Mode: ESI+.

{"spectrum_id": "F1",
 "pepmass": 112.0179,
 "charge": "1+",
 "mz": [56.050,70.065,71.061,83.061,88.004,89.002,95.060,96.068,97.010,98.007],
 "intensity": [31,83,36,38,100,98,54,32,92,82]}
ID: Not annotated. RT = 168 s

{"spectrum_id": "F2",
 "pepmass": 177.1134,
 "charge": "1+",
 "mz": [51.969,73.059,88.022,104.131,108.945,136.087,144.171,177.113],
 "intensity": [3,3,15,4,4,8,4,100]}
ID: Ion formula C9H13N4+; adduct and structure open. This ion alone may not settle the call. RT = 170 s

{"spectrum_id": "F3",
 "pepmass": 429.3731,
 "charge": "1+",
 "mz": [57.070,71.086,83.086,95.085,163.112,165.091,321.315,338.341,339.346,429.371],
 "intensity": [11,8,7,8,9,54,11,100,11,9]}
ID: Tentative composition C29H49O2+. A better scan would help confirm this. Much of the strong signal is not assigned to this ion. RT = 171 s

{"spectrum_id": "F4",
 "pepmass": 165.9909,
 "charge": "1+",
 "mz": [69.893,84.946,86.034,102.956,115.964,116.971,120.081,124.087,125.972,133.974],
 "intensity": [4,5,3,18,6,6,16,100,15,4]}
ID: Unknown. RT = 190 s

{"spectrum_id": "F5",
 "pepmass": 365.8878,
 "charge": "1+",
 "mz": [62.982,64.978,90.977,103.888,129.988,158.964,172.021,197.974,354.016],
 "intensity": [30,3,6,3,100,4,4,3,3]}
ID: Reads as inorganic or metal-containing ion. A better scan would help confirm this. Confidence 0.78. RT = 229 s

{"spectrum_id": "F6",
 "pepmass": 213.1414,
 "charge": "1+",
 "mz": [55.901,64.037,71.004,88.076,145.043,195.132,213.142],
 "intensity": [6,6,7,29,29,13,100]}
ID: Losses from the precursor: H2O to 195.132. RT = 229 s

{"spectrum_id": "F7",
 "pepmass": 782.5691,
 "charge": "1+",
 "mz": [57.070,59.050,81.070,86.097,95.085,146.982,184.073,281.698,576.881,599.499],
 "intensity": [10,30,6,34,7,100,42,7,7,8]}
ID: Probably PC 34:1, C42H82NO8P, as [M+Na]+. Confidence 0.77. RT = 230 s.
Fragment ions: 599.499 C37H68NaO4+; 146.982 C2H5NaO4P+; 95.085 C7H11+; 86.097 C5H12N+; 81.070 C6H9+; 59.050 C3H7O+; 57.070 C4H9+

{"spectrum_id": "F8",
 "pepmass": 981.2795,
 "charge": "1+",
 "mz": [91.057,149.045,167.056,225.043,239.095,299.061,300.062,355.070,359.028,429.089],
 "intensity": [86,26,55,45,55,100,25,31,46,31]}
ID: Reads as siloxane background ion. Confidence 0.95. RT = 236 s

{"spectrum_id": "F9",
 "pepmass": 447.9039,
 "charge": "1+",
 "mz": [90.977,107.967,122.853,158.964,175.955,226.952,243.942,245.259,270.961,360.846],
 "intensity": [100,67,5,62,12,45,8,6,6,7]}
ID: Reads as inorganic or metal-containing ion. Confidence 0.80. RT = 258 s

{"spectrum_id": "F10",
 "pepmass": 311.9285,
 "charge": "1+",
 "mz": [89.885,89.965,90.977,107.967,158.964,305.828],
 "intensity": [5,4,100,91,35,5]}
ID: Reads as inorganic or metal-containing ion. Confidence 0.80. RT = 265 s

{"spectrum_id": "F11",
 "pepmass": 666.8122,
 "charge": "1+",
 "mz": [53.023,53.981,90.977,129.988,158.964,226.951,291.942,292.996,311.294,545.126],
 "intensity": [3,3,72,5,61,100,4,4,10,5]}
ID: Reads as inorganic or metal-containing ion. Confidence 0.80. RT = 266 s

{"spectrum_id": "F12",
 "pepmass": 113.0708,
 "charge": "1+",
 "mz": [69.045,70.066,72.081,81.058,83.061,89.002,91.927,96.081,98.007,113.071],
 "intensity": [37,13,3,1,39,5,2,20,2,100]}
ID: Ion formula C5H9N2O+; adduct and structure open. A better scan would help confirm this. Confidence 0.98. RT = 269 s.
Chance of each structure for C5H8N2O [M+H]+: OCCn1ccnc1 13%; other 87%
Fragment ions: 113.071 C5H9N2O+ precursor; 83.061 C4H7N2+ (CH2O lost); 70.066 C4H8N+ (HNCO lost); 69.045 C3H5N2+ (C2H4O lost)

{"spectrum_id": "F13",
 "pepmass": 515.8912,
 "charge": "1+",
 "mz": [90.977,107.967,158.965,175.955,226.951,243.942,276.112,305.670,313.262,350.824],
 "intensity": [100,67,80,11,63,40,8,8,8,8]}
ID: Reads as inorganic or metal-containing ion. Confidence 0.80. RT = 282 s

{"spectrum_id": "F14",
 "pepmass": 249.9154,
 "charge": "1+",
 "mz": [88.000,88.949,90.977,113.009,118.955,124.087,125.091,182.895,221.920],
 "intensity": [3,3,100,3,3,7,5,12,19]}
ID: Reads as inorganic or metal-containing ion. Confidence 0.80. RT = 355 s

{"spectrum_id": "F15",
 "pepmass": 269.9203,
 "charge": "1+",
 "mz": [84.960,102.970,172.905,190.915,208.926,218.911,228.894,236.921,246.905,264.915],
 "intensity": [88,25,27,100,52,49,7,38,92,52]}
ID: Reads as inorganic or metal-containing ion. Confidence 0.80. RT = 380 s

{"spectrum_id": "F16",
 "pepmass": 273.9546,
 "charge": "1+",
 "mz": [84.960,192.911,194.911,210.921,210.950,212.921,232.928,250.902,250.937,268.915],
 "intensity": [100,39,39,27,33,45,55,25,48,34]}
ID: Reads as inorganic or metal-containing ion. Confidence 0.65. RT = 380 s

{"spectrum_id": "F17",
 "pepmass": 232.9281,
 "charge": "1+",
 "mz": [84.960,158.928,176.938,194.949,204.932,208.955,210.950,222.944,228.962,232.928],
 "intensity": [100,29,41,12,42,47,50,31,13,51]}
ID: Reads as inorganic or metal-containing ion. Confidence 0.80. RT = 403 s
